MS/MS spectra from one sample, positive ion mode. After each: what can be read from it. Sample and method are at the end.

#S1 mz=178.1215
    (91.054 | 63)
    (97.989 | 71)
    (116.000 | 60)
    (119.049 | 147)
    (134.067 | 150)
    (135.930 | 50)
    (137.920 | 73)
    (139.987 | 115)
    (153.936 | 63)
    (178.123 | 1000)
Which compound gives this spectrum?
The ion is C11H16NO+. A better scan would help confirm this. It comes off at 9.8 min.

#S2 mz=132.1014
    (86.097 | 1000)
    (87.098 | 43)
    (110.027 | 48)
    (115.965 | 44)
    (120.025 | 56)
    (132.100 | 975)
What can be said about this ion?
Tentative formulas, best first: C6H14NO2+ (score 0.48, explains 45%). Fragments with one fitting formula: 86.097 C5H12N+. It comes off at 9.9 min.

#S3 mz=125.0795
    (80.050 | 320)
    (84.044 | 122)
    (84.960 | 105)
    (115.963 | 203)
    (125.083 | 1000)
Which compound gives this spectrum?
Likely inorganic or metal-containing ion. A better scan would help confirm this. (p = 0.64). It comes off at 9.9 min.

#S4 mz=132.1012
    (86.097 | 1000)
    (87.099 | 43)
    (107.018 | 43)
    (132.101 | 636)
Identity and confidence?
Tentatively Leucine, CC(C)CC(N)C(=O)O or a related isomer (C6H13NO2, [M+H]+). (p = 0.60). It comes off at 9.9 min.
Ranked candidates for C6H13NO2 [M+H]+: Leucine, CC(C)CC(N)C(=O)O: 0.60; Isoleucine, CCC(C)C(N)C(=O)O: 0.07; not listed: 0.33

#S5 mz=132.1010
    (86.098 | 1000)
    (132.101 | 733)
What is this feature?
Likely formula C6H13NO2 ([M+H]+, ion C6H14NO2+). Likely class: Carboxylic acids and derivatives. (p = 0.84). It comes off at 9.9 min.
Ranked candidates for C6H13NO2 [M+H]+: Isoleucine, CCC(C)C(N)C(=O)O: 0.26; Leucine, CC(C)CC(N)C(=O)O: 0.04; not listed: 0.70

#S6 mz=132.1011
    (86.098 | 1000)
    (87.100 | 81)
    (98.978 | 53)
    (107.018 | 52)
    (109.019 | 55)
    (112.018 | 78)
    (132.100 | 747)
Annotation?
Tentative formulas, best first: C6H14NO2+ (score 0.40, explains 38%). Fragments with one fitting formula: 86.098 C5H12N+. It comes off at 9.9 min.

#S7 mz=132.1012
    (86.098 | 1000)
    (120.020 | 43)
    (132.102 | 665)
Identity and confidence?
Tentatively Leucine, CC(C)CC(N)C(=O)O or a related isomer (C6H13NO2, [M+H]+). (p = 0.51). It comes off at 9.9 min.
Ranked candidates for C6H13NO2 [M+H]+: Leucine, CC(C)CC(N)C(=O)O: 0.51; Isoleucine, CCC(C)C(N)C(=O)O: 0.07; not listed: 0.42

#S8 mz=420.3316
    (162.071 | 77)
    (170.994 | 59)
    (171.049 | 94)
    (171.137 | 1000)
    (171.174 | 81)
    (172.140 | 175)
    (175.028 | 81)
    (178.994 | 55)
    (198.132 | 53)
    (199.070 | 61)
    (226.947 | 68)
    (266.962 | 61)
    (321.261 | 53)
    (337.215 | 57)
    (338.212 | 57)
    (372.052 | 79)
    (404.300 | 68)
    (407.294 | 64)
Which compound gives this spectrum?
Peaks explained: 171.174 C11H23O+, 171.137 C10H19O2+. Best ion formula, uncertain: C22H46NO6+. (p = 0.58). It comes off at 10.0 min.

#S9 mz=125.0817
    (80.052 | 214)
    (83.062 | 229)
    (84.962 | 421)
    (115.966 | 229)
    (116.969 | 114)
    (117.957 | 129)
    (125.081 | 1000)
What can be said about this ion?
Likely inorganic or metal-containing ion. A better scan would help confirm this. (p = 0.68). It comes off at 10.0 min.

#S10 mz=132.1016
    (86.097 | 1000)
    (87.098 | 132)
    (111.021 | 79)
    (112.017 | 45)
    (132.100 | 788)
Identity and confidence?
Tentative formulas, best first: C6H14NO2+ (score 0.44, explains 37%). Mass differences fit CH2O2 to 86.097. Fragments with one fitting formula: 86.097 C5H12N+. It comes off at 10.1 min.

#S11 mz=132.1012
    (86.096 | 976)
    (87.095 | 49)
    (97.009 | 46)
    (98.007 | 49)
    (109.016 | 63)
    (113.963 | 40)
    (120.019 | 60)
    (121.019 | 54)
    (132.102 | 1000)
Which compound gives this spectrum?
Tentatively Leucine, CC(C)CC(N)C(=O)O or a related isomer (C6H13NO2, [M+H]+). Likely class: Carboxylic acids and derivatives. (p = 0.50). It comes off at 10.1 min.
Ranked candidates for C6H13NO2 [M+H]+: Leucine, CC(C)CC(N)C(=O)O: 0.50; Isoleucine, CCC(C)C(N)C(=O)O: 0.07; not listed: 0.43

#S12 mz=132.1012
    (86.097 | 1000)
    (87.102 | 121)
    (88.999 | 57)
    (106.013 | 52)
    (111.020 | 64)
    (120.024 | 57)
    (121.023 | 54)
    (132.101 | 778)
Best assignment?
Tentatively Leucine, CC(C)CC(N)C(=O)O or a related isomer (C6H13NO2, [M+H]+). A better scan would help confirm this. (p = 0.59). It comes off at 10.1 min.
Ranked candidates for C6H13NO2 [M+H]+: Leucine, CC(C)CC(N)C(=O)O: 0.59; Isoleucine, CCC(C)C(N)C(=O)O: 0.05; not listed: 0.36

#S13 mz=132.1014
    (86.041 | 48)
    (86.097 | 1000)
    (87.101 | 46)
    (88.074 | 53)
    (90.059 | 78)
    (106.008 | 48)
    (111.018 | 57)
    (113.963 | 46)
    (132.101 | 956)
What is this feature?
Likely formula C6H13NO2 ([M+H]+, ion C6H14NO2+). A better scan would help confirm this. (p = 0.92). It comes off at 10.1 min.
Ranked candidates for C6H13NO2 [M+H]+: 2-(propylamino)propanoic acid, CCCNC(C)C(=O)O: 0.09; Leucine, CC(C)CC(N)C(=O)O: 0.08; not listed: 0.83

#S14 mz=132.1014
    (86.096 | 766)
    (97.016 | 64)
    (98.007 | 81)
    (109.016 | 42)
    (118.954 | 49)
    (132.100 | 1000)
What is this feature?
Tentative formulas, best first: C6H14NO2+ (score 0.19, explains 44%). Mass differences fit CH2O2 to 86.096. Fragments with one fitting formula: 86.096 C5H12N+. It comes off at 10.1 min.

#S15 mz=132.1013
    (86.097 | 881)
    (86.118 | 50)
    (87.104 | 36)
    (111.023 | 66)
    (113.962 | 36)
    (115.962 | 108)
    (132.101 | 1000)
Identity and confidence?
Tentatively Leucine, CC(C)CC(N)C(=O)O or a related isomer (C6H13NO2, [M+H]+). (p = 0.63). It comes off at 10.1 min.
Ranked candidates for C6H13NO2 [M+H]+: Leucine, CC(C)CC(N)C(=O)O: 0.63; Isoleucine, CCC(C)C(N)C(=O)O: 0.06; not listed: 0.31

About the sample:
Acquired on: maXis
Sample: run type: blank
Study: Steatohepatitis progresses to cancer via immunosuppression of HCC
